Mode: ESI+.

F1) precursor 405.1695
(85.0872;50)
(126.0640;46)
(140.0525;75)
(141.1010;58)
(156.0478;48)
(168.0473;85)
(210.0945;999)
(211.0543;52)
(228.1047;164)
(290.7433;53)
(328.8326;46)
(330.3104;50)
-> Ion formula probably C17H29N2O7S+. This ion alone may not settle the call. Eluted at 7.6 min.

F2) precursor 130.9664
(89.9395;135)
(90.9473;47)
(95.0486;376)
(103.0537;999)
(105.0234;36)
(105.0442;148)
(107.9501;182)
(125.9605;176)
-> Probably not a sample metabolite as such: iron adduct ion, FeC2H5NO2+. This scan alone may not settle the call. Eluted at 7.7 min.

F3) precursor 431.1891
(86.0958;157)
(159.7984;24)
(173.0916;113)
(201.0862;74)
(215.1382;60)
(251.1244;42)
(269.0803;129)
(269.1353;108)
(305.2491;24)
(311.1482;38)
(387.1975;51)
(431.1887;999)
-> Mass differences fit CO2 to 387.1975, C6H10O5 to 269.1353, C6H12O6 to 251.1244. Small ions: 173.0916 C7H13N2O3+, 86.0958 C5H12N+. Eluted at 7.7 min.

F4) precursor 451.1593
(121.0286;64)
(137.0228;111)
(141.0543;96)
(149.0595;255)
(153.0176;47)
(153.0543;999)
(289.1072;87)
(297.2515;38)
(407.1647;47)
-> Main product ions: 153.0543 C8H9O3+, 149.0595 C9H9O2+. Ion C22H27O10+, likely [M+H]+ of C22H26O10; structure open. Class: Flavonoids. Eluted at 7.7 min.

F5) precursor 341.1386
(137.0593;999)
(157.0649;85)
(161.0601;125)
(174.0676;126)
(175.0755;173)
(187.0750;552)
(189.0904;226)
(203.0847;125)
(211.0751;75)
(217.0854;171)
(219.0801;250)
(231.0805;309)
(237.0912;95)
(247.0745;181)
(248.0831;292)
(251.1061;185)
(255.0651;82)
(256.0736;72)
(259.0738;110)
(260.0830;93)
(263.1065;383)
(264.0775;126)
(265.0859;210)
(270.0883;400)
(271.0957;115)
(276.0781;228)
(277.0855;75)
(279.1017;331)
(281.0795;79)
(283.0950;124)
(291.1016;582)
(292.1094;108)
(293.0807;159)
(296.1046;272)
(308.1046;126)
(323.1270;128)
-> [M+H-H2O]+ of C20H22O6; a weak lead is pinoresinol, COc1cc(C2OCC3C(c4ccc(O)c(OC)c4)OCC23)ccc1O or something close to it. Eluted at 7.8 min.
Ranked candidates for C20H22O6 [M+H-H2O]+: pinoresinol, COc1cc(C2OCC3C(c4ccc(O)c(OC)c4)OCC23)ccc1O (0.35); COc1cc(C2c3cc(O)c(OC)cc3CC3C(O)OCC23)ccc1O (0.08); COc1cc(C2c3cc(O)c(OC)cc3C(O)C3COCC23)ccc1O (0.07); something else (0.50)

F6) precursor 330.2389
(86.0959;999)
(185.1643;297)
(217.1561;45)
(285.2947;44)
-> Main product ions: 185.1643 C10H21N2O+, 86.0959 C5H12N+. [M+H]+ of C16H31N3O4; a weak lead is Leu-Val-Val, CC(C)CC(N)C(=O)NC(C(=O)NC(C(=O)O)C(C)C)C(C)C or something close to it. Eluted at 7.8 min.
Ranked candidates for C16H31N3O4 [M+H]+: Leu-Val-Val, CC(C)CC(N)C(=O)NC(C(=O)NC(C(=O)O)C(C)C)C(C)C (0.56); Ile-Val-Val, CCC(C)C(N)C(=O)NC(C(=O)NC(C(=O)O)C(C)C)C(C)C (0.13); Val-Ile-Val, CCC(C)C(NC(=O)C(N)C(C)C)C(=O)NC(C(=O)O)C(C)C (0.05); something else (0.26)

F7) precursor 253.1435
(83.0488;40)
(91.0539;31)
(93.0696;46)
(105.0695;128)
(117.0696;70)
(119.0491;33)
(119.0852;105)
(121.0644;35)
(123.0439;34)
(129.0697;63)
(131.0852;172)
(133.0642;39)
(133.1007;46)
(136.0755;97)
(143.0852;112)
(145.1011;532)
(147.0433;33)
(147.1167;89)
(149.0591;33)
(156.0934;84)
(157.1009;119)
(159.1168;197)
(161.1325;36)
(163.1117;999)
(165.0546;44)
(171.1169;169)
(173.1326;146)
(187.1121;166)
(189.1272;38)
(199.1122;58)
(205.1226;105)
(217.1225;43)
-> Ion C14H21O4+, likely [M+H]+ of C14H20O4; structure open. Eluted at 7.8 min.

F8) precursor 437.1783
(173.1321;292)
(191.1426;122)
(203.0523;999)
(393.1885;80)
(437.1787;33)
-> Assigned ions: 203.0523 C6H12NaO6+, 173.1321 C13H17+. Ion C20H30NaO9+, likely [M+Na]+ of C20H30O9; structure open. Eluted at 7.8 min.

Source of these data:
Acquired on: Orbitrap Fusion
Preparation in this study: Roots ground under dry ice, methanol-chloroform-water extraction, polar phase concentrated 5x; Acquity HSS T3 UPLC, water/acetonitrile with formic acid, Orbitrap Fusion, positive ESI, data-dependent HCD MS2.
Run type: pooled QC
Method: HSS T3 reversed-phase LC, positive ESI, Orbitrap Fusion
Title: Sorghum Root Metabolomics
